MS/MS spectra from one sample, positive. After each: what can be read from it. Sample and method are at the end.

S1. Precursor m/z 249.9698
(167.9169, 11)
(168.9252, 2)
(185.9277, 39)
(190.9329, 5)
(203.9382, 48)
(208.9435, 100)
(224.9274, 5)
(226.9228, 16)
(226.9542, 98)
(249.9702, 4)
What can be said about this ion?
Likely inorganic or metal-containing ion. RT = 24.5 min

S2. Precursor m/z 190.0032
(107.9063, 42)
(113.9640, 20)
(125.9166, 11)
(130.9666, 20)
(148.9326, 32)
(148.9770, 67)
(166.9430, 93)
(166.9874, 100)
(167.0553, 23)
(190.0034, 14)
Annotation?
Likely inorganic or metal-containing ion. RT = 24.5 min

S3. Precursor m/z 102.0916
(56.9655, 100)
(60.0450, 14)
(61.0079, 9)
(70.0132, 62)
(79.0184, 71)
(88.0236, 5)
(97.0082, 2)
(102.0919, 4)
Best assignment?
Best ion formula, uncertain: C5H12NO+. The call may need more than this one scan. Some main peaks are unassigned, so the spectrum may be mixed. RT = 24.5 min

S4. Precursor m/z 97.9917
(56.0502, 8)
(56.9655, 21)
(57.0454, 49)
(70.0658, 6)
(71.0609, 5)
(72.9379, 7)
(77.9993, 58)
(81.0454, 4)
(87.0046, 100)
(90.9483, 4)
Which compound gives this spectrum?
Probably not a sample metabolite as such: magnesium adduct ion, MgC2H4NS+. RT = 24.5 min

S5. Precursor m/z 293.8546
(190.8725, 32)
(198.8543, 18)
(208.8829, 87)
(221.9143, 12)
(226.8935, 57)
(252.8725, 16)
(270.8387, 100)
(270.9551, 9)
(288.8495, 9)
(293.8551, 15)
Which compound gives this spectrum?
Likely inorganic or metal-containing ion. RT = 24.5 min

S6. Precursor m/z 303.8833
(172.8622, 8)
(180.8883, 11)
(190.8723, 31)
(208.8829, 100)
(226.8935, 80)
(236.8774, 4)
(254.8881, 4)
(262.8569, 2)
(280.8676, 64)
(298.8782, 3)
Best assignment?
Likely inorganic or metal-containing ion. RT = 24.5 min

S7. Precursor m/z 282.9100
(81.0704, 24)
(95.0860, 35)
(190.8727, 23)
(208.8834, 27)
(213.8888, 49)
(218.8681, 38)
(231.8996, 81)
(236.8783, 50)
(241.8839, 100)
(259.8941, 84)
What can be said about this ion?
Likely inorganic or metal-containing ion. RT = 24.5 min

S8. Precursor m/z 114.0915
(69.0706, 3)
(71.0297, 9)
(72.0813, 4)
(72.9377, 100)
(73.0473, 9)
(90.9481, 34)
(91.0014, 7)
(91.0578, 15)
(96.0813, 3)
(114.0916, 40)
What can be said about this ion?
Best ion formula, uncertain: C6H12NO+. The call may need more than this one scan. Some main peaks are unassigned, so the spectrum may be mixed. RT = 24.6 min

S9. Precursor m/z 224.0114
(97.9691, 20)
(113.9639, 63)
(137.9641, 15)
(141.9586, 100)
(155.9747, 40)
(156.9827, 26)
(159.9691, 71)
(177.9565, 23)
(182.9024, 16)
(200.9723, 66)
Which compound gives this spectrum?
Likely inorganic or metal-containing ion. RT = 24.6 min

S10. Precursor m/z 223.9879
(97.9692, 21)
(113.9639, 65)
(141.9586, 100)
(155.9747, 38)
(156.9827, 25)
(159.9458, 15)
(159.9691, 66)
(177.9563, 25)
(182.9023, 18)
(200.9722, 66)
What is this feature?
Likely inorganic or metal-containing ion. RT = 24.6 min

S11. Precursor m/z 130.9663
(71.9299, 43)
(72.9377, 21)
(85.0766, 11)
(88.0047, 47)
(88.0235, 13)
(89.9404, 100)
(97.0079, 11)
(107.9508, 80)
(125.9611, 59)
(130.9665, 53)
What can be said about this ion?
Likely inorganic or metal-containing ion. RT = 24.6 min

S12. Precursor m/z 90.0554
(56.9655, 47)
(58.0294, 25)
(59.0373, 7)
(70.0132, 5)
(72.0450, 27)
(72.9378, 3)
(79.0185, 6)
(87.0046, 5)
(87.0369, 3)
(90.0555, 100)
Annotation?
Likely formula C3H7NO2 ([M+H]+, ion C3H8NO2+). RT = 24.6 min

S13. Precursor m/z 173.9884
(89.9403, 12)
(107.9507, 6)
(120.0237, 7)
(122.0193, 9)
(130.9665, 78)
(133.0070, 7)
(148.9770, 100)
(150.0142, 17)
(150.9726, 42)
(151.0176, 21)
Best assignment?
Likely inorganic or metal-containing ion. RT = 24.6 min

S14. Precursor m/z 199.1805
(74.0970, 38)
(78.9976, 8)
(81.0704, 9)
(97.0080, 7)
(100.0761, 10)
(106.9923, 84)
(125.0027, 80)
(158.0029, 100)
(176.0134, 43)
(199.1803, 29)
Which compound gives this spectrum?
Best ion formula, uncertain: C11H23N2O+. Some main peaks are unassigned, so the spectrum may be mixed. RT = 24.6 min

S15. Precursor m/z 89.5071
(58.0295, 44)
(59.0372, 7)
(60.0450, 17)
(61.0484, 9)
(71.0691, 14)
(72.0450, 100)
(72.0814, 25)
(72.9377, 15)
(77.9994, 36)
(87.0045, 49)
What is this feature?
Formula: undetermined. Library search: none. RT = 24.6 min

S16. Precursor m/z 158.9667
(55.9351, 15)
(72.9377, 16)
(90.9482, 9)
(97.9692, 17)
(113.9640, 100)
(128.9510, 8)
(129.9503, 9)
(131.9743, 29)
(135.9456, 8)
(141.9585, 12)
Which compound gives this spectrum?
Likely inorganic or metal-containing ion. RT = 24.6 min

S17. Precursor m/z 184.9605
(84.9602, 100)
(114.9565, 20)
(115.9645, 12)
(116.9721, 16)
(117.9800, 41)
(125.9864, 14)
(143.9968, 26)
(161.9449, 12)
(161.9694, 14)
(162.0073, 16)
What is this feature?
Likely inorganic or metal-containing ion. RT = 24.6 min

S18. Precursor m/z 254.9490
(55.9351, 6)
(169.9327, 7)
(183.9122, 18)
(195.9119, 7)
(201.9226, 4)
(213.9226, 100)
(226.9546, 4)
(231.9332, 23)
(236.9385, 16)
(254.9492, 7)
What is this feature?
Likely inorganic or metal-containing ion. RT = 24.6 min

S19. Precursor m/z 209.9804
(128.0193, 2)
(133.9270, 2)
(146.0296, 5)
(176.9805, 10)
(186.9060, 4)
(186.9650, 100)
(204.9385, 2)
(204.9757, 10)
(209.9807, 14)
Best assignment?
Likely inorganic or metal-containing ion. RT = 24.6 min

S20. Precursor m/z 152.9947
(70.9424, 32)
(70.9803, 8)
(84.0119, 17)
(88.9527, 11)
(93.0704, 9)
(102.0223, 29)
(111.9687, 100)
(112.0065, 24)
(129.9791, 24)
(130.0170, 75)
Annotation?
Formula: undetermined. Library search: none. RT = 24.6 min

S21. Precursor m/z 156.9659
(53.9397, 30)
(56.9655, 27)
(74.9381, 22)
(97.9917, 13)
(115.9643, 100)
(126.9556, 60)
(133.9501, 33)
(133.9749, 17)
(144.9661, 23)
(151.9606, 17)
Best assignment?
Likely inorganic or metal-containing ion. RT = 24.6 min

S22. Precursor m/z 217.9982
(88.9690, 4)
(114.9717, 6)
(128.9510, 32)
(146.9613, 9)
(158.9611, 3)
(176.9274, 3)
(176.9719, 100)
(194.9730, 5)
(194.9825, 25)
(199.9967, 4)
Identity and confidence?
Likely inorganic or metal-containing ion. RT = 24.7 min

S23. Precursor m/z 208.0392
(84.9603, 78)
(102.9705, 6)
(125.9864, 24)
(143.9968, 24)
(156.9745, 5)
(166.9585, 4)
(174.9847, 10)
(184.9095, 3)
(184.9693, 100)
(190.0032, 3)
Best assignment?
Likely inorganic or metal-containing ion. RT = 24.7 min

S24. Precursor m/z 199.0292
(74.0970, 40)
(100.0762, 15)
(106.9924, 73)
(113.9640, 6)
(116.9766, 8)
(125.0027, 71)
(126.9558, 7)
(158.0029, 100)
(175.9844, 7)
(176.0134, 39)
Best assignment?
Formula: undetermined. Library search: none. RT = 24.7 min

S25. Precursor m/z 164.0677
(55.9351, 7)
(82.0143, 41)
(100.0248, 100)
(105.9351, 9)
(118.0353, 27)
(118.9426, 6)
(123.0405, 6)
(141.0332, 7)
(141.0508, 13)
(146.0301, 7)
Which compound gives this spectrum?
Probably not a sample metabolite as such: magnesium adduct ion, MgC6H10N3O+. RT = 24.7 min

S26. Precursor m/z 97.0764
(55.0549, 7) "C4H7+ (CH2N2 lost)"
(55.9351, 12)
(56.0502, 43) "C3H6N+ (C2H3N lost)"
(68.0501, 14) "C4H6N+ (CH3N lost)"
(69.0454, 15) "C3H5N2+ (C2H4 lost)"
(77.0017, 20)
(80.0500, 36) "C5H6N+ (NH3 lost)"
(82.0531, 10)
(86.0072, 22)
(97.0765, 100) "C5H9N2+ precursor"
Best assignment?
Best ion formula, uncertain: C5H9N2+. The call may need more than this one scan. RT = 24.7 min

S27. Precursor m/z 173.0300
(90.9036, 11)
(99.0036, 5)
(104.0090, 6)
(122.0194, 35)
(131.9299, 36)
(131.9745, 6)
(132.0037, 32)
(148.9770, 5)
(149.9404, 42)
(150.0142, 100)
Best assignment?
Likely inorganic or metal-containing ion. A better scan would help confirm this. RT = 24.7 min

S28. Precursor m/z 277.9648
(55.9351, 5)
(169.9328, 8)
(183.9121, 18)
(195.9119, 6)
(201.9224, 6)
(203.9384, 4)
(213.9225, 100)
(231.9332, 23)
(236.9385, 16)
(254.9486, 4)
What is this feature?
Likely inorganic or metal-containing ion. RT = 24.7 min

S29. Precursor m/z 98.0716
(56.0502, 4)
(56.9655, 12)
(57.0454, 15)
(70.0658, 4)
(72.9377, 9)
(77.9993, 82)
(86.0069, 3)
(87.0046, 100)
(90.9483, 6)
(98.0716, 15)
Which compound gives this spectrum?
Best ion formula, uncertain: C4H8N3+. The call may need more than this one scan. Some main peaks are unassigned, so the spectrum may be mixed. RT = 24.7 min

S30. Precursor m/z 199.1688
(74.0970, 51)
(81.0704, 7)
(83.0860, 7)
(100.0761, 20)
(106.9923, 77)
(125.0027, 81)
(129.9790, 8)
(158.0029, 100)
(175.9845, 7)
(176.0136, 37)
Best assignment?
Best ion formula, uncertain: C12H23O2+. The call may need more than this one scan. Some main peaks are unassigned, so the spectrum may be mixed. RT = 24.7 min

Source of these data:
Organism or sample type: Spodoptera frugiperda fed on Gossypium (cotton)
Instrument: Q Exactive
Preparation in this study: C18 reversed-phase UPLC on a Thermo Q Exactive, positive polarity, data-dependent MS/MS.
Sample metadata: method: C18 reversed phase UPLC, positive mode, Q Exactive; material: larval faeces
Dataset: Massive Cotton pos gutcontent faeces
